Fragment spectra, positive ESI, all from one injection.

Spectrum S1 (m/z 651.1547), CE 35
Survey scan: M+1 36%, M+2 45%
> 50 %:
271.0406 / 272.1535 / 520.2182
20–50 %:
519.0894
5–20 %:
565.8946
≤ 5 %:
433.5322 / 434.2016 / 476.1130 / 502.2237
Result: The ion is C29H31O17+. This scan alone may not settle the call. Retention time: 3668 s.

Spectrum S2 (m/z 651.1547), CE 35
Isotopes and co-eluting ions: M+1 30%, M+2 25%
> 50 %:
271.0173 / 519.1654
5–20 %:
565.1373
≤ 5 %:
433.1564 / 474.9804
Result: The ion is C29H31O17+. This scan alone may not settle the call. Some main peaks are unassigned, so the spectrum may be mixed. Retention time: 3670 s.

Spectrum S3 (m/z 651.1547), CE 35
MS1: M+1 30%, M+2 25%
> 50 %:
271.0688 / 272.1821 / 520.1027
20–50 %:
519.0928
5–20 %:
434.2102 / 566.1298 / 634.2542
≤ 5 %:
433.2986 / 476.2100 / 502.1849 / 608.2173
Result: The ion is C29H31O17+. This scan alone may not settle the call. Some main peaks are unassigned, so the spectrum may be mixed. Retention time: 3671 s.

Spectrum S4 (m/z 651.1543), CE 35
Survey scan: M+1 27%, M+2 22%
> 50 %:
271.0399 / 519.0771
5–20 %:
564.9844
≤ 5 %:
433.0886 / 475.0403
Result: The ion is C29H31O17+. This scan alone may not settle the call. Retention time: 3672 s.
Assigned peaks: 519.0771 = C23H19O14+

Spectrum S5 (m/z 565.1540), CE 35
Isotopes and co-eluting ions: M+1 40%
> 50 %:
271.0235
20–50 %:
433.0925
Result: Ion formula probably C26H29O14+. Retention time: 3686 s.
Assigned peaks: 433.0925 = C24H17O8+
Possible structures for C26H28O14 [M+H]+ (probability): Schaftoside, O=c1cc(-c2ccc(O)cc2)oc2c(C3OCC(O)C(O)C3O)c(O)c(C3OC(CO)C(O)C(O)C3O)c(O)c12 0.15; none of these 0.85

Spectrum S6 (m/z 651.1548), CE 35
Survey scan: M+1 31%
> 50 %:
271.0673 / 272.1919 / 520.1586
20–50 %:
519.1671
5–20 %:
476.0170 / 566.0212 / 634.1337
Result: The ion is C29H31O17+. This scan alone may not settle the call. Retention time: 3691 s.

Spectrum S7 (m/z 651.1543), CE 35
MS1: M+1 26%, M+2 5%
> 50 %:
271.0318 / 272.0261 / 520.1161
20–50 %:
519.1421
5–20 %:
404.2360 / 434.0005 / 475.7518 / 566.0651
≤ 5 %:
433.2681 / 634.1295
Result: The ion is C29H31O17+. This scan alone may not settle the call. Retention time: 3693 s.

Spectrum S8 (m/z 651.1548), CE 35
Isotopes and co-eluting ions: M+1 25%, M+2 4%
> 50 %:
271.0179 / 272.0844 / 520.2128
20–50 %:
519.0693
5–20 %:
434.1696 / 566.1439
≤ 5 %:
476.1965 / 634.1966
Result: The ion is C29H31O17+. This scan alone may not settle the call. Some main peaks are unassigned, so the spectrum may be mixed. Retention time: 3695 s.

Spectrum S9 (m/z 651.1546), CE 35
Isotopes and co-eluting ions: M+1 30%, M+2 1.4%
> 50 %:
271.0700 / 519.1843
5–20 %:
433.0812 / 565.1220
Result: The ion is C29H31O17+. This scan alone may not settle the call. Some main peaks are unassigned, so the spectrum may be mixed. Retention time: 3697 s.

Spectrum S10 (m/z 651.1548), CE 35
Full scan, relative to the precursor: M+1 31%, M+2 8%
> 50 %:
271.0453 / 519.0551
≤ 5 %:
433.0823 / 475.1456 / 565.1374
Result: The ion is C29H31O17+. This scan alone may not settle the call. Retention time: 3699 s.
Assigned peaks: 271.0453 = C11H11O8+; 519.0551 = C26H15O12+

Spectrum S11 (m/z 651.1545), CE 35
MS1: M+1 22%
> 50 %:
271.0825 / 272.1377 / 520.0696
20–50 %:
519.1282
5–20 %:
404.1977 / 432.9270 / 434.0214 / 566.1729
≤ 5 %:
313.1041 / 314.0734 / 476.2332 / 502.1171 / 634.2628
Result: The ion is C29H31O17+. This scan alone may not settle the call. Retention time: 3717 s.
Assigned peaks: 271.0825 = C12H15O7+; 519.1282 = C28H23O10+; 520.0696 = C19H20O17+•

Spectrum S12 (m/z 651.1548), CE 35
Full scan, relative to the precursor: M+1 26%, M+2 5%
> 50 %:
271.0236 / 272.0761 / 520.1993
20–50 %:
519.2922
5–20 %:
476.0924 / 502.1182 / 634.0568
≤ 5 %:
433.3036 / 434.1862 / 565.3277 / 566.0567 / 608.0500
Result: The ion is C29H31O17+. This scan alone may not settle the call. Retention time: 3720 s.

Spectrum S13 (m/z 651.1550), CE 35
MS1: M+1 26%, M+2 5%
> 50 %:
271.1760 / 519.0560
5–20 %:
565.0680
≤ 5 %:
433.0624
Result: The ion is C29H31O17+. This scan alone may not settle the call. Some main peaks are unassigned, so the spectrum may be mixed. Retention time: 3721 s.

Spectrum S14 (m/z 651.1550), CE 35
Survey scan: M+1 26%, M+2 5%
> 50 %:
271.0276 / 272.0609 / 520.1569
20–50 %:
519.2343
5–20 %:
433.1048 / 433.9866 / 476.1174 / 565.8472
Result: The ion is C29H31O17+. This scan alone may not settle the call. Retention time: 3722 s.
Assigned peaks: 520.1569 = C25H28O12+•

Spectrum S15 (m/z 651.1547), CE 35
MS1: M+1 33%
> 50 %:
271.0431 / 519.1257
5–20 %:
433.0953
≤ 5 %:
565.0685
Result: The ion is C29H31O17+. This scan alone may not settle the call. Retention time: 3726 s.

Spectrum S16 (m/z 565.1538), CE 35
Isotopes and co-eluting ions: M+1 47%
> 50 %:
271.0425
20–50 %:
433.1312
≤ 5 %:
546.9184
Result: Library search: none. Formula candidates: C24H30NaO14+, score 0.35. Retention time: 3727 s.

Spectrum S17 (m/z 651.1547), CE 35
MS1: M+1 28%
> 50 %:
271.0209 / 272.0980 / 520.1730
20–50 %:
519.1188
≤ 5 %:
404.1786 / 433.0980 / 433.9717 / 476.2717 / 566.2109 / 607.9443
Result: The ion is C29H31O17+. This scan alone may not settle the call. Some main peaks are unassigned, so the spectrum may be mixed. Retention time: 3745 s.

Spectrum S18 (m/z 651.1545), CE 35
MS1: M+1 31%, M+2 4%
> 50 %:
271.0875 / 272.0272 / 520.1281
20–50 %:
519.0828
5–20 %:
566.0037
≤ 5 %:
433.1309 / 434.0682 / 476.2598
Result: The ion is C29H31O17+. This scan alone may not settle the call. Some main peaks are unassigned, so the spectrum may be mixed. Retention time: 3747 s.

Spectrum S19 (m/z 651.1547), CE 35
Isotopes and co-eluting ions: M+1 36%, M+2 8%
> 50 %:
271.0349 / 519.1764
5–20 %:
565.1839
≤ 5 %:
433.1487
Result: The ion is C29H31O17+. This scan alone may not settle the call. Some main peaks are unassigned, so the spectrum may be mixed. Retention time: 3748 s.

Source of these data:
Listed for the study as a whole: Petroselinum crispum, blank sample
MS platform: LTQ-FT (Thermo Fisher Scientific)
Sample: organism: Petroselinum crispum; treatment: greenhouse grown, 34S labeled; tissue: shoot
Dataset: LC-MS analysis of parsley
